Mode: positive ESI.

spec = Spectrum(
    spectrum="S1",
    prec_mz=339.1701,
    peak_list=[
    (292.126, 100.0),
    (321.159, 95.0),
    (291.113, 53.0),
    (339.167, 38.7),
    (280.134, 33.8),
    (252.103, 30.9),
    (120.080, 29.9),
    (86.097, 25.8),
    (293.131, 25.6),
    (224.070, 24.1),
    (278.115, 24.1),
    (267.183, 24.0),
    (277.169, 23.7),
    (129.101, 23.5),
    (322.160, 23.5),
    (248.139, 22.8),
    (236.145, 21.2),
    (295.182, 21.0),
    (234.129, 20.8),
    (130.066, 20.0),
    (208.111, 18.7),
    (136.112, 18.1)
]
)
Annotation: Precursor loses H2O to 321.159. Small ions: 136.112 C9H14N+, 120.080 C8H10N+. Commonly read as 120.080 (phenylalanine immonium), though other structures fit. Formula: undetermined. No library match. Elutes at 2.7 min.

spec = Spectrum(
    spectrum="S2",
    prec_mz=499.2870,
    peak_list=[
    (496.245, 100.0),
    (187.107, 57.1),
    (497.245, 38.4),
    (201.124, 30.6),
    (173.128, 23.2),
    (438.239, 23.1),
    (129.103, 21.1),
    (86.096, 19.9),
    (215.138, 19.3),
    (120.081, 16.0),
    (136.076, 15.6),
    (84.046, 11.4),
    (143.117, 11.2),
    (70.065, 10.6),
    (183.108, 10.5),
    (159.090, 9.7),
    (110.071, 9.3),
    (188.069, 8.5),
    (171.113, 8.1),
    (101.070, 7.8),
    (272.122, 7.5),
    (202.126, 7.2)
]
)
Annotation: Small ions: 136.076 C8H10NO+, 101.070 C4H9N2O+, 86.096 C5H12N+, 70.065 C4H8N+. Commonly read as 136.076 (tyrosine immonium), 86.096 (leucine or isoleucine immonium), though other structures fit. Formula: undetermined. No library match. Elutes at 3.1 min.

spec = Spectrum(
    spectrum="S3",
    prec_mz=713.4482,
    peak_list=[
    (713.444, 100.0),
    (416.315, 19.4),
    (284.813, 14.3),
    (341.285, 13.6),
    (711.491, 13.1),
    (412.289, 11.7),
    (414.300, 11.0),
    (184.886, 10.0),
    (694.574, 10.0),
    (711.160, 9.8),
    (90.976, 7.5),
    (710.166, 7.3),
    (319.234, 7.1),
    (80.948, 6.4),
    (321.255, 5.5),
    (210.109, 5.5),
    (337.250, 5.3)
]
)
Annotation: Best ion formula, uncertain: C36H66NaO12+. Another ion of the same compound would help confirm this. Elutes at 9.4 min.

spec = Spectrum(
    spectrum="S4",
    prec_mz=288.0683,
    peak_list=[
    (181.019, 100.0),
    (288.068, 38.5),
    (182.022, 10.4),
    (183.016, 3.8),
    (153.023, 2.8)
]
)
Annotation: Formula candidates: C15H14NO3S+ (85% of fragment height). The first would be C15H13NO3S as [M+H]+. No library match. Elutes at 3.6 min.

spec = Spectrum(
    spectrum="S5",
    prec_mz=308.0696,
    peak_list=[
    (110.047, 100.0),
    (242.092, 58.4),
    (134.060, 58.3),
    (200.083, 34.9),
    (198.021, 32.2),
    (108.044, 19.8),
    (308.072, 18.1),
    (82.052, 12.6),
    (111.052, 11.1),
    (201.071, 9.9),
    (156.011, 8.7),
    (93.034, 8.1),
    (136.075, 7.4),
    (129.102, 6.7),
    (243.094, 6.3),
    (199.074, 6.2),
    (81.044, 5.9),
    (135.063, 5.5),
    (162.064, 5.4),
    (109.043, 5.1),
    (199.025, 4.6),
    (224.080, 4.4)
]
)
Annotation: [M+H]+ of C13H13N3O4S; best candidate, uncertain: N-[4-[(3-hydroxy-2-pyridinyl)sulfamoyl]phenyl]acetamide, CC(=O)Nc1ccc(S(=O)(=O)Nc2ncccc2O)cc1. Class: Benzene and substituted derivatives. Confidence 0.63. Elutes at 2.7 min.
Assigned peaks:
- 81.044: C4H5N2+
- 108.044: C6H6NO+
- 110.047: C5H6N2O+•
- 134.060: C8H8NO+
- 136.075: C8H10NO+
- 156.011: C6H6NO2S+
- 198.021: C8H8NO3S+
- 224.080: C13H10N3O+ (loss of H4O3S)
- 242.092: C13H12N3O2+ (loss of H2O2S)
- 308.072: C13H14N3O4S+ (precursor)
Possible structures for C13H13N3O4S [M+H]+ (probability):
- 0.63 N-[4-[(3-hydroxy-2-pyridinyl)sulfamoyl]phenyl]acetamide, CC(=O)Nc1ccc(S(=O)(=O)Nc2ncccc2O)cc1
- 0.08 N-[4-[(5-hydroxy-2-pyridinyl)sulfamoyl]phenyl]acetamide, CC(=O)Nc1ccc(S(=O)(=O)Nc2ccc(O)cn2)cc1
- 0.29 something else

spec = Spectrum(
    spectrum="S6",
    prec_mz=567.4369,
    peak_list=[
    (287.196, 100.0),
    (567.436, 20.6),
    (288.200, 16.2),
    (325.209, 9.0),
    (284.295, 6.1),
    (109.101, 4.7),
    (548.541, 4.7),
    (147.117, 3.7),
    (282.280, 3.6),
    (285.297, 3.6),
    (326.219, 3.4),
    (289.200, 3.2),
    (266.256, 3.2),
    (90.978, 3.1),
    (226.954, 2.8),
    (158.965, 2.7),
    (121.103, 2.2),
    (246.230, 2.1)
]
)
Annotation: Formula candidates: C32H59N2O6+ (52% of fragment height). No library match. Elutes at 10.9 min.

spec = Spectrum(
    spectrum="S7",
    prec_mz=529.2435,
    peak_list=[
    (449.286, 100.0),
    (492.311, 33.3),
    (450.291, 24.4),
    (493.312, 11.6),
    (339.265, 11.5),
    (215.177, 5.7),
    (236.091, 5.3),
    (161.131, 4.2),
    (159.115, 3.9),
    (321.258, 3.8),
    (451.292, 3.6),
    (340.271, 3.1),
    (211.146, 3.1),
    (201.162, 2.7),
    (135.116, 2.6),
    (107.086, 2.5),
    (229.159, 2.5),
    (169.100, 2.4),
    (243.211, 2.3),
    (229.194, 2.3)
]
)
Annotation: Best ion formula, uncertain: C24H42NaO9S+. Another ion of the same compound would help confirm this. Confidence 0.54. Elutes at 6.1 min.
Assigned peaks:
- 161.131: C12H17+
- 339.265: C22H36NaO+
- 449.286: C24H42NaO6+ (loss of SO3)

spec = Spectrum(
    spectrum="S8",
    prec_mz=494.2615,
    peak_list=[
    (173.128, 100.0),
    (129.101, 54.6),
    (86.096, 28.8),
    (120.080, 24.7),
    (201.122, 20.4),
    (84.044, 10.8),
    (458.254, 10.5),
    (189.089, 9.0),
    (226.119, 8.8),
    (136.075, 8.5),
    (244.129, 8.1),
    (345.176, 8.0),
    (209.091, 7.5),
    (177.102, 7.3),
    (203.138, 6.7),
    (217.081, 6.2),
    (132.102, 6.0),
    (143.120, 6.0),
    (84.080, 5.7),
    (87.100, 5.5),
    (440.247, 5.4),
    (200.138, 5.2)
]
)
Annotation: Small ions: 132.102 C6H14NO2+, 120.080 C8H10N+, 86.096 C5H12N+, 84.080 C5H10N+, 84.044 C4H6NO+. Commonly read as 120.080 (phenylalanine immonium), 86.096 (leucine or isoleucine immonium), though other structures fit. Formula: undetermined. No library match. Elutes at 3.2 min.

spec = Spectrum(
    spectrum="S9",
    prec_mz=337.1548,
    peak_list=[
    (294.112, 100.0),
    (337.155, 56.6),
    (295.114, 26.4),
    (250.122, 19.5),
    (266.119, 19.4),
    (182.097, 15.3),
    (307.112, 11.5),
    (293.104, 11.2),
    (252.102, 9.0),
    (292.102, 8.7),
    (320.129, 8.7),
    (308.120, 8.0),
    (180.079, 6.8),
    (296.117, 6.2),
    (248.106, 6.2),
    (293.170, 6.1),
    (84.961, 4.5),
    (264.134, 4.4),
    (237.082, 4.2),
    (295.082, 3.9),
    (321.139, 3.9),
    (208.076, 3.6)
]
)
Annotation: Formula candidates: C20H21N2O3+ (49% of fragment height). The first would be C20H20N2O3 as [M+H]+. Assuming C20H21N2O3+: fragment formulas: 320.129 C20H18NO3+, 294.112 C18H16NO3+, 252.102 C16H14NO2+, 250.122 C17H16NO+, 248.106 C17H14NO+, 182.097 C13H12N+, 180.079 C13H10N+. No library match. Elutes at 4.5 min.

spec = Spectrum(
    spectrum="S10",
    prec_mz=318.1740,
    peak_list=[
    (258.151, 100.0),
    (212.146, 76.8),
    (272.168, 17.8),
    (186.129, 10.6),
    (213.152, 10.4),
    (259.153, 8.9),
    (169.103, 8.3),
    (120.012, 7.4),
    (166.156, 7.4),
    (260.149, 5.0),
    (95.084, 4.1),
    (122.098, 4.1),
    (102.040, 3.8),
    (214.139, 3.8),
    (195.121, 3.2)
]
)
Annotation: Ion C15H28NO4S+, likely [M+H]+ of C15H27NO4S; structure open. Class: Carboxylic acids and derivatives. Confidence 0.80. Elutes at 4.7 min.
Assigned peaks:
- 169.103: C10H17S+
- 212.146: C12H22NS+
- 258.151: C13H24NO2S+ (loss of C2H4O2)
- 272.168: C14H26NO2S+ (loss of CH2O2)

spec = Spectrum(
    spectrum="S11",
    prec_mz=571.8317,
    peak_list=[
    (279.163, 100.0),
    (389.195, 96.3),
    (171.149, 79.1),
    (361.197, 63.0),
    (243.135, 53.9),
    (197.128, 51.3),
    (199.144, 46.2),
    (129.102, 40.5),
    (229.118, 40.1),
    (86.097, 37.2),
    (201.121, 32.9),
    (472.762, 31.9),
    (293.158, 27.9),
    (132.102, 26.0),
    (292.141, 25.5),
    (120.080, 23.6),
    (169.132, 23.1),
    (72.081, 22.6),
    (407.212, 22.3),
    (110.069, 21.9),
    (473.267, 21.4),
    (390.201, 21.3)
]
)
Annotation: Small ions: 171.149 C9H19N2O+, 132.102 C6H14NO2+, 129.102 C6H13N2O+, 120.080 C8H10N+, 72.081 C4H10N+. Commonly read as 120.080 (phenylalanine immonium), though other structures fit. Formula: undetermined. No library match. Elutes at 3.3 min.

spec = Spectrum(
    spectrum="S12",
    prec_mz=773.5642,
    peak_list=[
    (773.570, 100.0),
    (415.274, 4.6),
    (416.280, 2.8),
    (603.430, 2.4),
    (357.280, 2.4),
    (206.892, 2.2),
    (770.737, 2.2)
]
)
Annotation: Best ion formula, uncertain: C48H78NaO6+. Another ion of the same compound would help confirm this. Elutes at 9.6 min.

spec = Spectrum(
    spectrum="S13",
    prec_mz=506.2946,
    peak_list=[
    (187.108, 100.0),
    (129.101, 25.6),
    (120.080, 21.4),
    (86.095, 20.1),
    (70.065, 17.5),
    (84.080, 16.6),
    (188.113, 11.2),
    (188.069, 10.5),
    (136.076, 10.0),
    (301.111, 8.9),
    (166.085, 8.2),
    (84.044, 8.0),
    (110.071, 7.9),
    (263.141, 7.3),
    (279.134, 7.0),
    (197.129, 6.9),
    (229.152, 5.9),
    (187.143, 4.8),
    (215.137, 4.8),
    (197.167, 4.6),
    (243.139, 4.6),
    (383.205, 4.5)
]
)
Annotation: Small ions: 120.080 C8H10N+, 86.095 C5H12N+, 84.080 C5H10N+, 84.044 C4H6NO+, 70.065 C4H8N+. Commonly read as 120.080 (phenylalanine immonium), 86.095 (leucine or isoleucine immonium), 84.080 (lysine or pipecolate immonium), though other structures fit. Formula: undetermined. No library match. Elutes at 3.3 min.

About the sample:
Organism: Homo sapiens
Instrument: maXis
Preparation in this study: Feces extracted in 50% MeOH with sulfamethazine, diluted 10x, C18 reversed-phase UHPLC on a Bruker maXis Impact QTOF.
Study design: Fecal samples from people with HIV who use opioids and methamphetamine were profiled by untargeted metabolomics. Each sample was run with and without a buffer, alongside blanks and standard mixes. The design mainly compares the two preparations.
Sample metadata: method: C18 RP-UHPLC, Bruker maXis Impact; extract: 50% methanol; clinical group: HIV infection with opioid and methamphetamine addiction; treatment: no buffer; material: feces
Study: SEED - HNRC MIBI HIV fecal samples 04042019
